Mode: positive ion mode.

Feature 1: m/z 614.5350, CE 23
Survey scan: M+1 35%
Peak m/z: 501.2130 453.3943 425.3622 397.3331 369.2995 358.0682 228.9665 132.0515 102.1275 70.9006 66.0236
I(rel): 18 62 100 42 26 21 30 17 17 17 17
annotation: - [C28H53O4+] [C26H49O4+] - [C22H41O4+] - - - - - -
Interpretation: Ion formula probably C36H72NO6+. RT 16.9 min.

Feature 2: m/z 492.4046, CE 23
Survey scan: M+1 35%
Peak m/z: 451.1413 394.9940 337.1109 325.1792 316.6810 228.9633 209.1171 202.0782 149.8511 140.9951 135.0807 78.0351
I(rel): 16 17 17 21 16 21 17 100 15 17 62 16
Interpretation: Ion formula probably C30H54NO4+. This scan alone may not settle the call. RT 16.9 min.

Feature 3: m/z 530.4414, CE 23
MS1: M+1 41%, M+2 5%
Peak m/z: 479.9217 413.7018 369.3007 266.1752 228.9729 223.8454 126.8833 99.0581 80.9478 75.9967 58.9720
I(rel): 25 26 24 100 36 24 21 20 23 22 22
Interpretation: Ion formula probably C30H60NO6+. Some main peaks are unassigned, so the spectrum may be mixed. RT 17.0 min.

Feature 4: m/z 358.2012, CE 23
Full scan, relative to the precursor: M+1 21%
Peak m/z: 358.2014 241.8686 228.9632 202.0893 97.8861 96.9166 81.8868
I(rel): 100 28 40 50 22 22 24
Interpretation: Ion formula C21H28NO4+; adduct and structure open. This scan alone may not settle the call. RT 17.0 min.

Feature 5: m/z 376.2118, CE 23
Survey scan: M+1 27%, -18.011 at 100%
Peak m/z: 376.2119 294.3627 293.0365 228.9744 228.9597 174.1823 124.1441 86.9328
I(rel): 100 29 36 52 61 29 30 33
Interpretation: Ion formula probably C21H30NO5+. This scan alone may not settle the call. Some main peaks are unassigned, so the spectrum may be mixed. RT 17.0 min.

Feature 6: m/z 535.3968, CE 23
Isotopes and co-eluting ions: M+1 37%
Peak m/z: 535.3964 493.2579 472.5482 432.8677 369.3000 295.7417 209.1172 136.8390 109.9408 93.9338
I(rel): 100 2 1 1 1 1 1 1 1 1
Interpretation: Ion formula probably C30H56NaO6+. This ion alone may not settle the call. RT 16.9 min.

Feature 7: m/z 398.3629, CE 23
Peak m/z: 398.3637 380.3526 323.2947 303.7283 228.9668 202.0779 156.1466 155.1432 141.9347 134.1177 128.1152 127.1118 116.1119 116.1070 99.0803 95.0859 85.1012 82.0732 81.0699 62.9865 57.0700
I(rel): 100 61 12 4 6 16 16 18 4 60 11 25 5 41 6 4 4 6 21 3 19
annotation: [precursor] [C24H46NO2+ loss of H2O] [C21H39O2+ loss of C3H9NO] - - - - [C10H19O+] - [C6H16NO2+] - [C8H15O+] - [C6H14NO+] [C6H11O+] [C7H11+] [C6H13+] - [C6H9+] - [C4H9+]
Interpretation: Tentatively the lipid FA 18:1 amide of diisopropanolamine (C24H47NO3, [M+H]+). (p = 0.57) The spectrum may be mixed. RT 16.9 min.

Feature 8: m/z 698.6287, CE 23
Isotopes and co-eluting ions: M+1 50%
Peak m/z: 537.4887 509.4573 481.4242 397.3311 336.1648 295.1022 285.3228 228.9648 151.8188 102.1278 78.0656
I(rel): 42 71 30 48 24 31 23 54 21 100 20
annotation: [C34H65O4+] [C32H61O4+] [C30H57O4+] [C24H45O4+] - - - - - - -
Interpretation: Ion formula C42H84NO6+; adduct and structure open. This scan alone may not settle the call. (p = 0.93). RT 17.0 min.

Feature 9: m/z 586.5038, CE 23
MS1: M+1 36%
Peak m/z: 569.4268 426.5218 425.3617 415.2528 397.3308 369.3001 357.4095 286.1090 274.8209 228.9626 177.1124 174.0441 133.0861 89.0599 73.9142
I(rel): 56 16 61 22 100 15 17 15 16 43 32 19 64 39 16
annotation: - - [C26H49O4+] - [C24H45O4+] [C22H41O4+] - - - - - - - - -
Interpretation: Ion formula probably C34H68NO6+. RT 17.0 min.

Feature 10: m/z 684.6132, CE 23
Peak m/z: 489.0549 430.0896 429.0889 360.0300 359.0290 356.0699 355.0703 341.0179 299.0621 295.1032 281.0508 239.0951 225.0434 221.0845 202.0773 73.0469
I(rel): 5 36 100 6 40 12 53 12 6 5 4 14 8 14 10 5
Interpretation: Likely siloxane background ion. (p = 0.95) The spectrum may be mixed. RT 16.9 min.

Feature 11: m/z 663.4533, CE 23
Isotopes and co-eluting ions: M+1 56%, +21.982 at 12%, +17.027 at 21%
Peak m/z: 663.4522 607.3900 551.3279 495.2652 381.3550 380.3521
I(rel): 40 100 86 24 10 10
annotation: [precursor] [C38H56O4P+ loss of C4H8] [C34H48O4P+] [C30H40O4P+] - -
Interpretation: Likely Tris(2,4-di-tert-butylphenyl)phosphate, CC(C)(C)c1ccc(OP(=O)(Oc2ccc(C(C)(C)C)cc2C(C)(C)C)Oc2ccc(C(C)(C)C)cc2C(C)(C)C)c(C(C)(C)C)c1 (C42H63O4P, [M+H]+). Likely class: Organic phosphoric acids and derivatives. (p = 0.78). RT 17.0 min.
Chance of each structure for C42H63O4P [M+H]+: 0.78 Tris(2,4-di-tert-butylphenyl)phosphate, CC(C)(C)c1ccc(OP(=O)(Oc2ccc(C(C)(C)C)cc2C(C)(C)C)Oc2ccc(C(C)(C)C)cc2C(C)(C)C)c(C(C)(C)C)c1; 0.22 none of these

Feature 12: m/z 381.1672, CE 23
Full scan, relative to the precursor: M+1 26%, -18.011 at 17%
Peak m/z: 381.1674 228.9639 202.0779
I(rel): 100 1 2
annotation: [precursor] - [C16H10+•]
Interpretation: Ion formula probably C21H26NaO5+. This ion alone may not settle the call. (p = 0.69). RT 16.9 min.

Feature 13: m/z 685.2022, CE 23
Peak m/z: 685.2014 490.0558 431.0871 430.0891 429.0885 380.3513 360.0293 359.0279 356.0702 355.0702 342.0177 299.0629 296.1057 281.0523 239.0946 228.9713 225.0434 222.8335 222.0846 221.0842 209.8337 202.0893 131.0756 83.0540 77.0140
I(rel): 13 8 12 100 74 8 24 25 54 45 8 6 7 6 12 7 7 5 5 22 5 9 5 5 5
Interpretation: Likely siloxane background ion. (p = 0.95) The spectrum may be mixed. RT 17.0 min.

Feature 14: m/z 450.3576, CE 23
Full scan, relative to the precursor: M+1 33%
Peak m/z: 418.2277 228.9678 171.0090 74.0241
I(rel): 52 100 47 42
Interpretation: Ion formula probably C27H48NO4+. Some main peaks are unassigned, so the spectrum may be mixed. RT 17.0 min.

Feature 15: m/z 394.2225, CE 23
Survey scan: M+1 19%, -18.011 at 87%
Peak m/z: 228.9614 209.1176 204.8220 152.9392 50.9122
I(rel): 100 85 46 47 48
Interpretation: Ion formula probably C21H32NO6+. This scan alone may not settle the call. RT 16.9 min.

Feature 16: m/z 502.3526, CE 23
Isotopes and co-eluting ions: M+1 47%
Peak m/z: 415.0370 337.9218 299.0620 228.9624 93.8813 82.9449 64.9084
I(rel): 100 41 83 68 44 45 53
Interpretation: Likely siloxane background ion. This scan alone may not settle the call. (p = 0.93). RT 16.9 min.

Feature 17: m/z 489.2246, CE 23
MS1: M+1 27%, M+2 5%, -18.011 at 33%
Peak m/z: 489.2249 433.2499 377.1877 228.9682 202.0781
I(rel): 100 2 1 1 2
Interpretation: Ion formula probably C30H33O6+. Possibly formed in the source. RT 16.9 min.

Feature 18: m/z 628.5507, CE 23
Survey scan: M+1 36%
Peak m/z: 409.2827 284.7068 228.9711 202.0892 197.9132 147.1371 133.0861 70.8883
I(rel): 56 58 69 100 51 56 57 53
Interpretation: Ion formula probably C37H74NO6+. Some main peaks are unassigned, so the spectrum may be mixed. RT 16.9 min.

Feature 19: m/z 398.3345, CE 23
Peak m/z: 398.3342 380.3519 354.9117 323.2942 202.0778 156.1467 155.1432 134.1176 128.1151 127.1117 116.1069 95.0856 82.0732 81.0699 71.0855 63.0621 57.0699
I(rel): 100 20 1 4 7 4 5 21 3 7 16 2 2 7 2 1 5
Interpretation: Ion formula C24H45O4+; adduct and structure open. The selected precursor is its M+1 isotope peak. The spectrum may be mixed. RT 16.9 min.

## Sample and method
Organism or sample type: Homo sapiens
Instrument: Thermo Orbitrap Exploris 240
Treatment: mock infection
Strain: HFF-hTERT fibroblasts
Time: 48 hours post infection
Material: cultured fibroblast cells
This injection: infection status: Uninfected
Project: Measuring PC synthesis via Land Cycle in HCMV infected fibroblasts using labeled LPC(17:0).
